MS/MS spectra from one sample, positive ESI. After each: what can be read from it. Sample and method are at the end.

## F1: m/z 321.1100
strong (>30%): 321.110 [C18H18NaO4+ precursor]
medium (5-30%): 177.091 [C11H13O2+]
weak (<5%): 85.923 108.911 108.979
Tentative composition C18H18NaO4+. Estimated probability 0.68. Elutes at 63 s. Collision energy 30.

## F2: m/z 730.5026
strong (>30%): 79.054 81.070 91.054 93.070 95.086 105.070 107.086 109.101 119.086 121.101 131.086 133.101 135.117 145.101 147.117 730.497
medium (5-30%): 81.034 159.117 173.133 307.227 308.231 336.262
Small ions: 173.133 C13H17+, 159.117 C12H15+, 147.117 C11H15+, 145.101 C11H13+, 135.117 C10H15+, 133.101 C10H13+, 131.086 C10H11+, 121.101 C9H13+, 119.086 C9H11+, 109.101 C8H13+, 107.086 C8H11+, 105.070 C8H9+, 95.086 C7H11+, 93.070 C7H9+, 91.054 C7H7+, 81.070 C6H9+, 81.034 C5H5O+, 79.054 C6H7+. Possible markers: 91.054 (benzyl or tropylium). Tentative formulas, best first: C41H68N3O8+ (score 0.22, explains 100%). Elutes at 233 s. Collision energy 30.

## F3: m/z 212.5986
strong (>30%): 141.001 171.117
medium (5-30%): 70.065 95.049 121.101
Unassigned. Elutes at 234 s. Collision energy 30.

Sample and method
Sample origin: Arabidopsis thaliana
MS platform: Thermo Q Exactive HF hybrid Orbitrap
Method: lipidomics, CSH C18, positive mode
Material: plant tissue
Project: Arabidopsis Nit1 knockout metabolomics
Accession: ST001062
